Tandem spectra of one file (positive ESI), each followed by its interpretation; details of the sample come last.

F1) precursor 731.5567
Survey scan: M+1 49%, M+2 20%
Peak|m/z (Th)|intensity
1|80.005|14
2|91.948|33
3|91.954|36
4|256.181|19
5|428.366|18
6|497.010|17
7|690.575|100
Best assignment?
Best ion formula, uncertain: C43H80KO6+. Another ion of the same compound would help confirm this. tR 1065 s. CE 27.5.

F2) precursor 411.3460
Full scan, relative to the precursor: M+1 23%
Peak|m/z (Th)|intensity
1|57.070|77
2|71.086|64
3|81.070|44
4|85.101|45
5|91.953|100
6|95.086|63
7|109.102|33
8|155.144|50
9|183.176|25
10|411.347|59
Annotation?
The ion is C25H47O4+. tR 1069 s. CE 27.5.
Peak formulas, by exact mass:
- 57.070 C4H9+
- 71.086 C5H11+
- 81.070 C6H9+
- 85.101 C6H13+
- 95.086 C7H11+
- 109.102 C8H13+
- 155.144 C10H19O+
- 183.176 C12H23O+
- 411.347 C25H47O4+ (precursor)

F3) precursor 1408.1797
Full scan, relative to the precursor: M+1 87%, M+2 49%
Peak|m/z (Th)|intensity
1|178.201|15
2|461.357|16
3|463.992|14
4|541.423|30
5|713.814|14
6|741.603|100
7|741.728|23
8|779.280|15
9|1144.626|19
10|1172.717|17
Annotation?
Best ion formula, uncertain: C86H160NaO12+. Another ion of the same compound would help confirm this. Much of the strong signal is not assigned to this ion. tR 1069 s. CE 27.5.

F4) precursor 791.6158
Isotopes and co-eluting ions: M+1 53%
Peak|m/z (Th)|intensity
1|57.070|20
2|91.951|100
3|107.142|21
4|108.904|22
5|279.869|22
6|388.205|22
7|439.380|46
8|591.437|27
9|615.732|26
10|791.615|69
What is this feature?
The ion is C49H84NaO6+. This scan alone may not settle the call. Much of the strong signal is not assigned to this ion. tR 1074 s. CE 27.5.

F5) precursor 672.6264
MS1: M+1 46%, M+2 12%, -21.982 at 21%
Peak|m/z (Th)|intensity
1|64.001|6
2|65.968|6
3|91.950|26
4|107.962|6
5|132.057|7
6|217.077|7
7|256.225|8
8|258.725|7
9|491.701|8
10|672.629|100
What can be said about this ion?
The ion is C42H83NNaO3+. Another ion of the same compound would help confirm this. tR 1074 s. CE 27.5.

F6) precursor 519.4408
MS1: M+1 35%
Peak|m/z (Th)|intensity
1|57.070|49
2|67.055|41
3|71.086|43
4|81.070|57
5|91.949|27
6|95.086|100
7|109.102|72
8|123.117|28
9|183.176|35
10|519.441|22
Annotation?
Best ion formula, uncertain: C33H59O4+. tR 1076 s. CE 27.5.
Peak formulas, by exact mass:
- 57.070 C4H9+
- 67.055 C5H7+
- 71.086 C5H11+
- 81.070 C6H9+
- 95.086 C7H11+
- 109.102 C8H13+
- 123.117 C9H15+
- 183.176 C12H23O+
- 519.441 C33H59O4+ (precursor)

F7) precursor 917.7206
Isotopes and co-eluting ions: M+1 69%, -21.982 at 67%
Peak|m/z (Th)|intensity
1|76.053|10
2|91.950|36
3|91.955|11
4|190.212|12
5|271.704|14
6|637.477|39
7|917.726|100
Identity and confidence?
The ion is C57H98NaO7+. This scan alone may not settle the call. tR 1077 s. CE 27.5.

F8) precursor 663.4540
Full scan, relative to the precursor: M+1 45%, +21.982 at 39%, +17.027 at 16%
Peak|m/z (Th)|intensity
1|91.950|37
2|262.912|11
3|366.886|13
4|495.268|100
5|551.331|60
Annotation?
[M+H]+ of C42H63O4P; best candidate, uncertain: Tris(2,4-di-tert-butylphenyl)phosphate, CC(C)(C)c1ccc(OP(=O)(Oc2ccc(C(C)(C)C)cc2C(C)(C)C)Oc2ccc(C(C)(C)C)cc2C(C)(C)C)c(C(C)(C)C)c1. Likely class: Organic phosphoric acids and derivatives. tR 1077 s. CE 27.5.
Candidates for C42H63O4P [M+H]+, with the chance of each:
- Tris(2,4-di-tert-butylphenyl)phosphate, CC(C)(C)c1ccc(OP(=O)(Oc2ccc(C(C)(C)C)cc2C(C)(C)C)Oc2ccc(C(C)(C)C)cc2C(C)(C)C)c(C(C)(C)C)c1, p=65%
- tris(2,6-ditert-butylphenyl) phosphate, CC(C)(C)c1cccc(C(C)(C)C)c1OP(=O)(Oc1c(C(C)(C)C)cccc1C(C)(C)C)Oc1c(C(C)(C)C)cccc1C(C)(C)C, p=3%
- none of these, p=32%
Peak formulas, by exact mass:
- 495.268 C30H40O4P+ (C12H24 lost)
- 551.331 C34H48O4P+ (C8H16 lost)

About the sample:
Mass spectrometer: Thermo Q Exactive Orbitrap
Run type: pooled QC
This injection: chromatography: Reversed phase; Thermo Acclaim C30 (150 x 2.1mm,3um); material: Blood (plasma)
Title: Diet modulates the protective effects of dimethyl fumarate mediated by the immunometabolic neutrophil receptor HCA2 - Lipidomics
